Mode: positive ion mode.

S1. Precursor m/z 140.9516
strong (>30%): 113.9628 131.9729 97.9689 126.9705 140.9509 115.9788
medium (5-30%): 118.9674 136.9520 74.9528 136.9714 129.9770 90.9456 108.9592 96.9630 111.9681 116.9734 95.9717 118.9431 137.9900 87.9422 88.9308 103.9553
Reads as inorganic or metal-containing ion. (p = 0.80). Observed at 11.2 min.

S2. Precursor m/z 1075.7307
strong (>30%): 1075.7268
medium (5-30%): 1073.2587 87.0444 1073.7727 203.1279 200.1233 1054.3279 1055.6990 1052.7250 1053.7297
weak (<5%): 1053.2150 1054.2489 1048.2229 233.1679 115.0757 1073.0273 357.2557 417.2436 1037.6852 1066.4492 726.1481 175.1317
Small ions: 115.0757 C6H11O2+, 87.0444 C4H7O2+. Observed at 10.7 min.

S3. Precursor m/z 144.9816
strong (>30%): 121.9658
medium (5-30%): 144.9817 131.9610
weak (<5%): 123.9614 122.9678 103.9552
Reads as inorganic or metal-containing ion. (p = 0.80). Observed at 11.0 min.

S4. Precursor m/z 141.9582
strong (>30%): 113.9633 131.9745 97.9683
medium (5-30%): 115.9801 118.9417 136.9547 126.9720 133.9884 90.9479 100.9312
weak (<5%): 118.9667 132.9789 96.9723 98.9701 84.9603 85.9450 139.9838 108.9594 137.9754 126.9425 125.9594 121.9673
Reads as inorganic or metal-containing ion. (p = 0.80). Observed at 11.2 min.

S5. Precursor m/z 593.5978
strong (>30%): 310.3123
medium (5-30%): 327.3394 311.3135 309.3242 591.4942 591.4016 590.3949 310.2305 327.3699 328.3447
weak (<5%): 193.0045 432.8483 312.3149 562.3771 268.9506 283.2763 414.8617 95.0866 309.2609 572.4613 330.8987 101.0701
The ion is C38H77N2O2+. A better scan would help confirm this. Observed at 10.8 min.

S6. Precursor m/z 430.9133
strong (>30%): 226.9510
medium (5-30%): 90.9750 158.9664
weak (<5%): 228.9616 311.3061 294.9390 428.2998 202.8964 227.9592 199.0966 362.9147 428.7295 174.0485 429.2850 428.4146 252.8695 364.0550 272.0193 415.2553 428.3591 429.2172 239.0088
Reads as inorganic or metal-containing ion. (p = 0.80). Observed at 11.0 min.

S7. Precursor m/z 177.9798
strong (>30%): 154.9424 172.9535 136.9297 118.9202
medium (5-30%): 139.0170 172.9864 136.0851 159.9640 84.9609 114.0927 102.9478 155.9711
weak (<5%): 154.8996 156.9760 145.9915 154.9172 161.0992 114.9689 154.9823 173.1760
Reads as inorganic or metal-containing ion. (p = 0.80). Observed at 11.2 min.

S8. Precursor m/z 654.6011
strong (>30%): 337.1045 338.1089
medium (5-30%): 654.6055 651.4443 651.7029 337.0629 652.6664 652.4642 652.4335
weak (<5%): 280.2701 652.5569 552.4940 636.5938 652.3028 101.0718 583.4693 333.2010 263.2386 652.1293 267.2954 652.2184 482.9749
Ion formula probably C40H80NO5+. Observed at 10.8 min.

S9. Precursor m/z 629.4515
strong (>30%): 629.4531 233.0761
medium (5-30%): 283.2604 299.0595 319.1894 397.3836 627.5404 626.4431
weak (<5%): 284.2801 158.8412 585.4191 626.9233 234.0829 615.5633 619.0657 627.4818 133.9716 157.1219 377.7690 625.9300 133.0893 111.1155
Ion formula probably C37H61N2O6+. A better scan would help confirm this. Observed at 10.8 min.

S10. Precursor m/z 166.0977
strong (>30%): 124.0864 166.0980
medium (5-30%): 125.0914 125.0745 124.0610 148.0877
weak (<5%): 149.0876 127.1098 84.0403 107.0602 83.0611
Losses from the precursor: C2H2O to 124.0864. Likely formula C8H11N3O ([M+H]+, ion C8H12N3O+). A better scan would help confirm this. (p = 0.84). Observed at 11.0 min.
Chance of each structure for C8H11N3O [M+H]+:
  N-(2,5-dimethylpyrimidin-4-yl)acetamide, CC(=O)Nc1nc(C)ncc1C (in silico) 0.08
  CC(=O)Nc1cnc(C)nc1C (in silico) 0.04
  CC(=O)Nc1nc(C)cnc1C (in silico) 0.03
  other 0.85

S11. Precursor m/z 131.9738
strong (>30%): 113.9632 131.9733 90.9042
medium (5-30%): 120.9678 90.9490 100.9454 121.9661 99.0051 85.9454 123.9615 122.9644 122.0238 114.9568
Reads as inorganic or metal-containing ion. (p = 0.80). Observed at 11.1 min.

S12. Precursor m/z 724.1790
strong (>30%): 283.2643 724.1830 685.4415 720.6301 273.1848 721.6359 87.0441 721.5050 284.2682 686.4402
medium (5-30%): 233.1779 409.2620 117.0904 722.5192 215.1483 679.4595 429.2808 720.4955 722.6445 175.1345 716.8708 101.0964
Small ions: 101.0964 C6H13O+, 87.0441 C4H7O2+. Observed at 10.8 min.

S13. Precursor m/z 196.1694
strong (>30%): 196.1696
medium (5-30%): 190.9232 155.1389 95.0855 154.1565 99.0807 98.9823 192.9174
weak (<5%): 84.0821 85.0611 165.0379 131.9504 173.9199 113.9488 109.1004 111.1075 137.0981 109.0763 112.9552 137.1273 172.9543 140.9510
Main product ions: 109.1004 C8H13+, 99.0807 C6H11O+, 95.0855 C7H11+. Likely formula C12H21NO ([M+H]+, ion C12H22NO+). Observed at 11.1 min.

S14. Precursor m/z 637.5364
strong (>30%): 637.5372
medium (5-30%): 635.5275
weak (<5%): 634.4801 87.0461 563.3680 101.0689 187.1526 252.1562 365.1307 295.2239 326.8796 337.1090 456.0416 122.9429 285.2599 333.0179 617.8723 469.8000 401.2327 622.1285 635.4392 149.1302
Reads as inorganic or metal-containing ion. A better scan would help confirm this. (p = 0.76). Observed at 10.7 min.

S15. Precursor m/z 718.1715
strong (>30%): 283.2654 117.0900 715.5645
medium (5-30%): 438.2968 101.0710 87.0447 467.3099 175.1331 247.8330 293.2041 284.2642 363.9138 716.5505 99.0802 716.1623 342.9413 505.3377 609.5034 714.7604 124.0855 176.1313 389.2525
Small ions: 101.0710 C4H9N2O+, 99.0802 C6H11O+. Observed at 10.9 min.

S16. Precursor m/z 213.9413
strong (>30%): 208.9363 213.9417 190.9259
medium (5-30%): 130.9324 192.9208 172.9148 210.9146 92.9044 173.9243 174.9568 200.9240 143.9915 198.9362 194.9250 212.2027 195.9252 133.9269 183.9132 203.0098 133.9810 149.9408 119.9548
Reads as inorganic or metal-containing ion. (p = 0.65). Observed at 11.1 min.

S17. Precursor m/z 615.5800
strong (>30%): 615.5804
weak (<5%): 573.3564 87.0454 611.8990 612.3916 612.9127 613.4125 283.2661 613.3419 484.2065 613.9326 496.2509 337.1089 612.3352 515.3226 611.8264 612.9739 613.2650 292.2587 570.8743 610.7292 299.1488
Ion formula probably C38H76N2NaO2+. Another ion of the same compound would help confirm this. Observed at 10.8 min.

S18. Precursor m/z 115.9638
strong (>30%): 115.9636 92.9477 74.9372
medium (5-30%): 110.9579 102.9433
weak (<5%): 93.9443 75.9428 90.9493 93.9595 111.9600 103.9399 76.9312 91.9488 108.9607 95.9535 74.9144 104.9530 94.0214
Reads as inorganic or metal-containing ion. (p = 0.80). Observed at 11.1 min.

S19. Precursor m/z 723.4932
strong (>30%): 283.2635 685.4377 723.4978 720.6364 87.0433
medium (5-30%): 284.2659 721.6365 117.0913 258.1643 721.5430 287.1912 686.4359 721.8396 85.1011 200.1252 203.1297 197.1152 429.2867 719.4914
Small ions: 117.0913 C6H13O2+, 87.0433 C4H7O2+, 85.1011 C6H13+. Observed at 10.7 min.

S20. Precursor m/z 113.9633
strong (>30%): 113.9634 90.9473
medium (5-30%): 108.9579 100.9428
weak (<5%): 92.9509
Reads as iron adduct ion (FeC2H4NO+). A better scan would help confirm this. (p = 0.94). Observed at 11.1 min.

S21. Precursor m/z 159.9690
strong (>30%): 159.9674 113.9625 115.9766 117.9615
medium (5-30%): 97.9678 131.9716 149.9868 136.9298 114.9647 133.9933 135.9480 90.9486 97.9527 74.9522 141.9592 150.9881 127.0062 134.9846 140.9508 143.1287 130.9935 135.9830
Reads as inorganic or metal-containing ion. (p = 0.65). Observed at 11.1 min.

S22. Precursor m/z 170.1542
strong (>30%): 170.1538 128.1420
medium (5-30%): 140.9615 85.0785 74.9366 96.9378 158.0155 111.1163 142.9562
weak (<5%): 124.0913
The ion is C10H20NO+. A better scan would help confirm this. Observed at 11.1 min.

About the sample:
Source: Homo sapiens
Acquired on: maXis
Material: feces
Title: Danone fermentation study
Repository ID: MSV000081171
